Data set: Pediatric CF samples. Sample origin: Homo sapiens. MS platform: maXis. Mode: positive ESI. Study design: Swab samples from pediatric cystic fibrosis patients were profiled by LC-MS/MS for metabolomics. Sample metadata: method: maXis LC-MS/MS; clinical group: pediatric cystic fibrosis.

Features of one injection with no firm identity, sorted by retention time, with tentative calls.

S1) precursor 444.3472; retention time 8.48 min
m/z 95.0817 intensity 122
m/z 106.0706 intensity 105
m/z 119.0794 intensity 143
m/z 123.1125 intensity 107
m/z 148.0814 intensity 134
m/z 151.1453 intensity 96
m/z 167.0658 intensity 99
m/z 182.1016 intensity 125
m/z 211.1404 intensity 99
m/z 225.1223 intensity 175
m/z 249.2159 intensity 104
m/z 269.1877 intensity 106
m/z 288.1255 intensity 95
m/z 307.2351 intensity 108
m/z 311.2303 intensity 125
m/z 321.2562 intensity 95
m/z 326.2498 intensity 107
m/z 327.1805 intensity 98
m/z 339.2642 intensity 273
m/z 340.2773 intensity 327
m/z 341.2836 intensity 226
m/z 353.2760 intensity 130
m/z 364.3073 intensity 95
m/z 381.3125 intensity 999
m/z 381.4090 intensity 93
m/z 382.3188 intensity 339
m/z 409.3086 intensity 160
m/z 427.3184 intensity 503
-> Ion formula probably C28H46NO3+.

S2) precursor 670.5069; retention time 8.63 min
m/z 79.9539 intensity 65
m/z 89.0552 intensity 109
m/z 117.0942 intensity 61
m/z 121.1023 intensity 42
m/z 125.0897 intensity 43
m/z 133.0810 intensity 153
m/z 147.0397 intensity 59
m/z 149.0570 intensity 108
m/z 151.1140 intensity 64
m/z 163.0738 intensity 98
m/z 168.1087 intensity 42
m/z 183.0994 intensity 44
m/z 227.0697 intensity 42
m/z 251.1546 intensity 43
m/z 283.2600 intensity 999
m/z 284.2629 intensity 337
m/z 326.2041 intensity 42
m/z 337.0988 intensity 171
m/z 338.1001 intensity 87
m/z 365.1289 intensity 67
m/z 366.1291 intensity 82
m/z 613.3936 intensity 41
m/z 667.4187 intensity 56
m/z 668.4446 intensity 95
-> Ion formula probably C34H72NO11+. The call may need more than this one scan. Much of the strong signal is not assigned to this ion.

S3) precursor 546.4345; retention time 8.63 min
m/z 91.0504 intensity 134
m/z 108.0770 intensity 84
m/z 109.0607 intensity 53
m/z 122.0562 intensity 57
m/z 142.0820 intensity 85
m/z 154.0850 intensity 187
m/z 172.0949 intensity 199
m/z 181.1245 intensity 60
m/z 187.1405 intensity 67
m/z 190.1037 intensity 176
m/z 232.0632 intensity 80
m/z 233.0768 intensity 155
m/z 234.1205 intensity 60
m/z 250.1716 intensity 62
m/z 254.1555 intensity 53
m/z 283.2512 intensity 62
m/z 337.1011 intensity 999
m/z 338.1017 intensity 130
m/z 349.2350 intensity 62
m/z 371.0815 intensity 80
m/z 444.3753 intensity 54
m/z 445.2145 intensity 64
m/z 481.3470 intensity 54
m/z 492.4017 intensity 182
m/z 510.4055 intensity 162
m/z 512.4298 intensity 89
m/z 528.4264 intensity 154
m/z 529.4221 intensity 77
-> Ion formula probably C30H60NO7+. Much of the strong signal is not assigned to this ion.

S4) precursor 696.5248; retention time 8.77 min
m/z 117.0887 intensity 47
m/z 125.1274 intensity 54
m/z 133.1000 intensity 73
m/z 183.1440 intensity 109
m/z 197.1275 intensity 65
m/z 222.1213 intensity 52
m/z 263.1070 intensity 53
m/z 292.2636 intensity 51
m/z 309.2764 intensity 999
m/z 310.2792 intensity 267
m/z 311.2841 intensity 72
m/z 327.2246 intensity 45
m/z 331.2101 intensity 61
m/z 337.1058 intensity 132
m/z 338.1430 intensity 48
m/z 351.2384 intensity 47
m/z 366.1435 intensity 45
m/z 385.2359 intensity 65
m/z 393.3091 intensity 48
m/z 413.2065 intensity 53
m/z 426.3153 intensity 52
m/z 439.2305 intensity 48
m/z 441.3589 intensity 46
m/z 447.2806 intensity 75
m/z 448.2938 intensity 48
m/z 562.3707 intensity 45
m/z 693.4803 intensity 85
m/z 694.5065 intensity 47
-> Ion C36H74NO11+, likely [M+NH4]+ of C36H70O11; structure open. A better scan would help confirm this. Confidence 0.81.
Peaks:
  133.1000 C10H13+
  263.1070 C18H15O2+
  292.2636 C19H34NO+
  309.2764 C20H37O2+
  331.2101 C17H31O6+
  338.1430 C13H24NO9+
  351.2384 C17H35O7+
Ranked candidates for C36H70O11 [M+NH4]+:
  CCCCCCCCC=CCCCCCCCC(=O)OCCOCCOCCOCCOCCOCCOCCOCCOCCO: 0.39
  none of these: 0.61

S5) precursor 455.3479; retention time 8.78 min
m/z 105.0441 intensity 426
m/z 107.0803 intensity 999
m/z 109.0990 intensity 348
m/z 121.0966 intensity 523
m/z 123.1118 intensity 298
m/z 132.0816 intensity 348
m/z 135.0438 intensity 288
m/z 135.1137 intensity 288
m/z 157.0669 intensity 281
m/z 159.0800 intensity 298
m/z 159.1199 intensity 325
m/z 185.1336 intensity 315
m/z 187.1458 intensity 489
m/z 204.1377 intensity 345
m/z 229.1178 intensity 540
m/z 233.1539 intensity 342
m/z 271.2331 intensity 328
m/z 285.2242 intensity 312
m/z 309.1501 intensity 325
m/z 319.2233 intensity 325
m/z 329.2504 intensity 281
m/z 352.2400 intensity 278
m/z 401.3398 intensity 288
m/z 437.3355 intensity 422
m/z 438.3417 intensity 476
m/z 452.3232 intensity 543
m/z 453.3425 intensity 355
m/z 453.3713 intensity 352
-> Small ions: 121.0966 C4H13N2O2+, 105.0441 C6H5N2+.

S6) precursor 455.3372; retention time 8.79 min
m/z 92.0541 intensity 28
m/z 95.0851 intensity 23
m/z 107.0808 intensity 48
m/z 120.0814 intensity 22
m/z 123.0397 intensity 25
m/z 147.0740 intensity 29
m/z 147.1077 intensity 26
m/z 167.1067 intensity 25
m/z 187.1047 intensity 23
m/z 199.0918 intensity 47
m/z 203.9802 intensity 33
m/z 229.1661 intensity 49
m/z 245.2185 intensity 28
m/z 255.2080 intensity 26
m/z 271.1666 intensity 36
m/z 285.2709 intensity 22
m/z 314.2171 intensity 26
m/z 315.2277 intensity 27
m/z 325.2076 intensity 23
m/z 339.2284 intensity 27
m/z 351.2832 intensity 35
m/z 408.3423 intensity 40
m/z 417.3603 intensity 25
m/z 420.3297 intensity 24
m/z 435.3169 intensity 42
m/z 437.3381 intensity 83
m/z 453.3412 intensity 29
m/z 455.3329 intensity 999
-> Small ions: 167.1067 C10H15O2+, 107.0808 C3H11N2O2+, 95.0851 C7H11+.

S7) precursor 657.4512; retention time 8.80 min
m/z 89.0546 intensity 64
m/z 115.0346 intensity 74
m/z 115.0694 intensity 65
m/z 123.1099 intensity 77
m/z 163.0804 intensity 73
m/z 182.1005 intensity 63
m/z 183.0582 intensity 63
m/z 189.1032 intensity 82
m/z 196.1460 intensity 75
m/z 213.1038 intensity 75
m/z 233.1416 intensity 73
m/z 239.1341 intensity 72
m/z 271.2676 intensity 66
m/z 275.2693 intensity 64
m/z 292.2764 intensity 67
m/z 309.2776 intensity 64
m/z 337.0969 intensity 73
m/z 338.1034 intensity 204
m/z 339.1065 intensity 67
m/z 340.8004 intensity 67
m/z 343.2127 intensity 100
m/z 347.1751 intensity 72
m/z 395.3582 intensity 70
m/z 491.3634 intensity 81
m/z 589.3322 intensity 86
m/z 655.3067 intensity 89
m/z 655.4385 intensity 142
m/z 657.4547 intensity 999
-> Ion formula C34H66NaO10+; adduct and structure open. Another ion of the same compound would help confirm this.

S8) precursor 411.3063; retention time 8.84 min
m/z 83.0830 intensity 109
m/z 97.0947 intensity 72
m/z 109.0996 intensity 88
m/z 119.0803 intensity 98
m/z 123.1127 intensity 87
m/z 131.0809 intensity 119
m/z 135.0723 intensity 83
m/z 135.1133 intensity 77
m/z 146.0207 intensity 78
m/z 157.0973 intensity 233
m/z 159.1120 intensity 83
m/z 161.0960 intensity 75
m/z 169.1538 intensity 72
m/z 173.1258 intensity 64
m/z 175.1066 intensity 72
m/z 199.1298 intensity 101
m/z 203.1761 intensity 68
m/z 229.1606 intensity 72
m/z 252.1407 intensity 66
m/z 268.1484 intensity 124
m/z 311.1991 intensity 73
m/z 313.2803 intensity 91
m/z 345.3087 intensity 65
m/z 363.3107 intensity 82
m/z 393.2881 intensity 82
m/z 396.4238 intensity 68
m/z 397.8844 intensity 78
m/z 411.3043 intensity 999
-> Small ions: 131.0809 C5H11N2O2+, 119.0803 C4H11N2O2+.

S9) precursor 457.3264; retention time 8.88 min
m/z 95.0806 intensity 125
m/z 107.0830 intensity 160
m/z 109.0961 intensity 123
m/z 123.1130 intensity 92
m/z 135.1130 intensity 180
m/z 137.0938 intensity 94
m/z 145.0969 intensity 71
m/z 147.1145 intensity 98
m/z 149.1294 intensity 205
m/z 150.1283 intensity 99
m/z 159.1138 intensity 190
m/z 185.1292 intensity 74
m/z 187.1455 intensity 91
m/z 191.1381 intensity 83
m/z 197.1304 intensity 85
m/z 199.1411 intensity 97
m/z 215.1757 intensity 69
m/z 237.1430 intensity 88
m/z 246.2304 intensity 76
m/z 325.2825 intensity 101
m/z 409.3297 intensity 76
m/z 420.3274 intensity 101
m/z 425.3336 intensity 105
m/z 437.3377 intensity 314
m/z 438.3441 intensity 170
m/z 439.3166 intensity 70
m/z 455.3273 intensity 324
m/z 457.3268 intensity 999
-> Neutral losses: H2O to 439.3166. Small ions: 145.0969 C6H13N2O2+.

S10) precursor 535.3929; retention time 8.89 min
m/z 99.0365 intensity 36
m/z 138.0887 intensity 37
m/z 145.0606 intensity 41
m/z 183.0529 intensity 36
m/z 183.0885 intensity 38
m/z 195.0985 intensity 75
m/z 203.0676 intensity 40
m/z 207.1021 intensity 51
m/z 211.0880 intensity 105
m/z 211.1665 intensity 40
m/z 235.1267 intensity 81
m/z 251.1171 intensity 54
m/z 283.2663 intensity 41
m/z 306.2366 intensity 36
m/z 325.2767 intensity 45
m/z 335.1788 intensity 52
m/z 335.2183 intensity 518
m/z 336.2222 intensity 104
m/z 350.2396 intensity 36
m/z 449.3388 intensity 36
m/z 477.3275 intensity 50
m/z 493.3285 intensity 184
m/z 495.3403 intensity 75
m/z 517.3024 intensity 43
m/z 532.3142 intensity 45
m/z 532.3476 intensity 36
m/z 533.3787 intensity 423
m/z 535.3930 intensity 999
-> Small ions: 145.0606 C5H9N2O3+.

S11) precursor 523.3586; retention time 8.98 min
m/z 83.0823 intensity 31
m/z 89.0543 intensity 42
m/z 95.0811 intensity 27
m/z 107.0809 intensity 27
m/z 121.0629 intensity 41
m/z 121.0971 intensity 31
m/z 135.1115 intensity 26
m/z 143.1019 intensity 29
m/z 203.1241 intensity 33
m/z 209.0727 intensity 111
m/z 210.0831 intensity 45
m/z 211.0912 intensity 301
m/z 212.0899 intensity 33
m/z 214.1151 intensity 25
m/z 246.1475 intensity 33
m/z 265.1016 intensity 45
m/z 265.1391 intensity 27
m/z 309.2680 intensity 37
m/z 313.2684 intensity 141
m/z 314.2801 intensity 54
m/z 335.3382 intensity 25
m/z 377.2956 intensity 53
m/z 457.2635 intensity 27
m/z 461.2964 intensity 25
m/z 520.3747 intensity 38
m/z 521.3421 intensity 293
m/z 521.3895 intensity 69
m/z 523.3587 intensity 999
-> Ion formula C28H52NaO7+; adduct and structure open. A better scan would help confirm this.

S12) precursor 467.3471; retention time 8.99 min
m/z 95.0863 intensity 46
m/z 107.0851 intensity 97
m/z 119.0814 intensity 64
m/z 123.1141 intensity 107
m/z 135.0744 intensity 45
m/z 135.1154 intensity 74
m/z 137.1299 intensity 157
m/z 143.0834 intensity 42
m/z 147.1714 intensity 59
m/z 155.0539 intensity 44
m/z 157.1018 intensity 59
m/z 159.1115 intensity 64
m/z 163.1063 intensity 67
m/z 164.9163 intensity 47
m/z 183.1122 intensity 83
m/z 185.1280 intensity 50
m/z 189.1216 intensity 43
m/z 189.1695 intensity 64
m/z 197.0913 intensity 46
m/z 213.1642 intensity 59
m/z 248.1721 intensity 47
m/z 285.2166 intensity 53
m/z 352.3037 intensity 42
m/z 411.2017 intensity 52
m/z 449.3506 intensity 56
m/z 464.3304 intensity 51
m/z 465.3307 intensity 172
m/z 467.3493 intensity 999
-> Small ions: 119.0814 C4H11N2O2+, 107.0851 C8H11+.

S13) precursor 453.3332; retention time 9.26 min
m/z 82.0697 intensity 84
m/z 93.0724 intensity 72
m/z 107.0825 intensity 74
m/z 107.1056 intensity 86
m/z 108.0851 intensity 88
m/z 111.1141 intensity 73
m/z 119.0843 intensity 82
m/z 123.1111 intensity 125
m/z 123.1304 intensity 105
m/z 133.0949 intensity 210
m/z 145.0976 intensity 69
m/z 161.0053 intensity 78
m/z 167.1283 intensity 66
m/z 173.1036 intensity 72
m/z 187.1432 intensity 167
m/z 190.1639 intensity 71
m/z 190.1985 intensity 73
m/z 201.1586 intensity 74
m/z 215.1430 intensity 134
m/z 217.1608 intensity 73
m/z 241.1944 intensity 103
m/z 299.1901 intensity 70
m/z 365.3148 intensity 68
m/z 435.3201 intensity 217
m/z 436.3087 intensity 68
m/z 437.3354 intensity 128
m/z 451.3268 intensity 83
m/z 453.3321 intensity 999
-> Small ions: 167.1283 C8H15N4+, 119.0843 C9H11+.

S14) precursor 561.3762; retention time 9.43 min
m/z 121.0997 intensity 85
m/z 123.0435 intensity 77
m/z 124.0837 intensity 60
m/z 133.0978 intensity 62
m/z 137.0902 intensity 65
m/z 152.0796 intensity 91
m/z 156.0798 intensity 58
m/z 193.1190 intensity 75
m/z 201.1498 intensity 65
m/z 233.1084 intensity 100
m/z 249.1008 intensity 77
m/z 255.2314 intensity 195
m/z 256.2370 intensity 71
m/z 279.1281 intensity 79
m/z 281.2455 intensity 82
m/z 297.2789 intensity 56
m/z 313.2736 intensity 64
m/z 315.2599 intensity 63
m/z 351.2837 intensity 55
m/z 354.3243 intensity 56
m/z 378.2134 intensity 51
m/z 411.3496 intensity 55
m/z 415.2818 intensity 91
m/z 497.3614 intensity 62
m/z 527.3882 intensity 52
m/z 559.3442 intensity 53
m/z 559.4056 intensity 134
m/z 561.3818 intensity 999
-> Neutral losses: H2S to 527.3882, CH2O2 + H2O to 497.3614. Small ions: 156.0798 C11H10N+.

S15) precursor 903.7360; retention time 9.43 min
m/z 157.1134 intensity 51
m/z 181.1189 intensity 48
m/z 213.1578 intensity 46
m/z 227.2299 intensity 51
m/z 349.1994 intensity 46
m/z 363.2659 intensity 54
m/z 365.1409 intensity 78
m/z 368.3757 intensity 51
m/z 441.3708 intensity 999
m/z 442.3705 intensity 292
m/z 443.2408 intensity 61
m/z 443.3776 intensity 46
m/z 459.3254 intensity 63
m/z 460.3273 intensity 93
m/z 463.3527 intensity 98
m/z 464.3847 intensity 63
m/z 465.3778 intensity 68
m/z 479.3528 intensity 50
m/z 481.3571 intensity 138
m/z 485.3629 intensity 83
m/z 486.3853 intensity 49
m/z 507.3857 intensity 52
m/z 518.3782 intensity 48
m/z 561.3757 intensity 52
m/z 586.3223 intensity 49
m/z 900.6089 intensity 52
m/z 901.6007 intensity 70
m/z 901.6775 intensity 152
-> Ion formula probably C54H99N2O8+. Confidence 0.57.
Peaks:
  349.1994 C20H29O5+
  363.2659 C26H35O+
  441.3708 C30H49O2+
  443.2408 C26H35O6+
  459.3254 C32H43O2+
  460.3273 C24H46NO7+
  463.3527 C27H47N2O4+
  465.3778 C25H53O7+
  481.3571 C34H45N2+
  485.3629 C31H49O4+
  507.3857 C27H55O8+
  561.3757 C33H53O7+

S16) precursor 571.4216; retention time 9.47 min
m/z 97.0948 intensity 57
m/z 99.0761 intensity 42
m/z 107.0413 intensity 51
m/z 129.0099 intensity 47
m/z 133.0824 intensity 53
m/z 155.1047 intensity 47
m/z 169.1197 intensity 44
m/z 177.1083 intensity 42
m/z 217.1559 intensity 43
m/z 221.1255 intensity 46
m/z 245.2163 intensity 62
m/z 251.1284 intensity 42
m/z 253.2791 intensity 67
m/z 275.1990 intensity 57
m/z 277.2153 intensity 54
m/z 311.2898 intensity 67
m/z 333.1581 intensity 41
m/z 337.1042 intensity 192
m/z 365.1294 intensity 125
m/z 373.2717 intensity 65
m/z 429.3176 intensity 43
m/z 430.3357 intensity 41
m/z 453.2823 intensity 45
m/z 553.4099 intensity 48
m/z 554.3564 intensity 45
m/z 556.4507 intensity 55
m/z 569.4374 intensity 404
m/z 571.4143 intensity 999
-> Neutral losses: H2O to 553.4099.

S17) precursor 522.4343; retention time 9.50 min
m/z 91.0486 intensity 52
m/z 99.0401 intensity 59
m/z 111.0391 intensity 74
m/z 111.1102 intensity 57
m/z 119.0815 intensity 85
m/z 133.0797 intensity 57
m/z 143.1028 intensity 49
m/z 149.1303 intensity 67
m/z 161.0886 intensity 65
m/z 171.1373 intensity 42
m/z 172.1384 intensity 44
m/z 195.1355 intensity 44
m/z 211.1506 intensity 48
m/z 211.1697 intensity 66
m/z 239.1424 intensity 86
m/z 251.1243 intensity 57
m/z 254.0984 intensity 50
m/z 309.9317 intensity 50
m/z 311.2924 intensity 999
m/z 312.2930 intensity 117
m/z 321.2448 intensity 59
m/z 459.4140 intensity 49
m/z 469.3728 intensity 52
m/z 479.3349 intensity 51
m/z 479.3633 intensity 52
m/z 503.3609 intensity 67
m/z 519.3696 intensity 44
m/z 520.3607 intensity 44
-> Ion formula C28H60NO7+; adduct and structure open. A better scan would help confirm this. Much of the strong signal is not assigned to this ion.

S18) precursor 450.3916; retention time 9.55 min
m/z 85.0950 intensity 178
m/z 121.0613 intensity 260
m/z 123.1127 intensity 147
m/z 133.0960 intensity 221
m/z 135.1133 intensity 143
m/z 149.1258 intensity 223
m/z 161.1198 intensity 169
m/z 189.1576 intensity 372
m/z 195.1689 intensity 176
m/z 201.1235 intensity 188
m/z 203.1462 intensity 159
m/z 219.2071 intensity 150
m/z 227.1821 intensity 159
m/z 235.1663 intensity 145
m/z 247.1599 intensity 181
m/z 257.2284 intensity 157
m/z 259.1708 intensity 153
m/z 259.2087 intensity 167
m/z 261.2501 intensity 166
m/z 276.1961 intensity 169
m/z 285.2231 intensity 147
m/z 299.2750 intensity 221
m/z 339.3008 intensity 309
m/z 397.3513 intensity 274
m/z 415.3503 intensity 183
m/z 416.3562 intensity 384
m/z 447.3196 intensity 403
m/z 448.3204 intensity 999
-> Small ions: 133.0960 C5H13N2O2+.

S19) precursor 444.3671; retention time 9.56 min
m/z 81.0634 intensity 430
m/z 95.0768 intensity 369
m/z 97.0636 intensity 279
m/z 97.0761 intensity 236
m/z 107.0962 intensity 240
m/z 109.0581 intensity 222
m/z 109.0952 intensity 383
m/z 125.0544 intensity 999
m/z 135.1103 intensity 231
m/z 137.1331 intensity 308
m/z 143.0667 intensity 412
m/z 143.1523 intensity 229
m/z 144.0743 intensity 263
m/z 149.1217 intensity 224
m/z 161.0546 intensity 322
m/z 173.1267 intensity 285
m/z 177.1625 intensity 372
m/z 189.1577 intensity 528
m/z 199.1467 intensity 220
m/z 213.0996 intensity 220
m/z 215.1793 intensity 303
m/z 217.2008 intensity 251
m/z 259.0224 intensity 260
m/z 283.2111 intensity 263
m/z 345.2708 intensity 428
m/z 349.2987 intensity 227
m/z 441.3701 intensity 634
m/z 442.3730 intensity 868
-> Ion formula probably C25H50NO5+. A better scan would help confirm this. Much of the strong signal is not assigned to this ion.
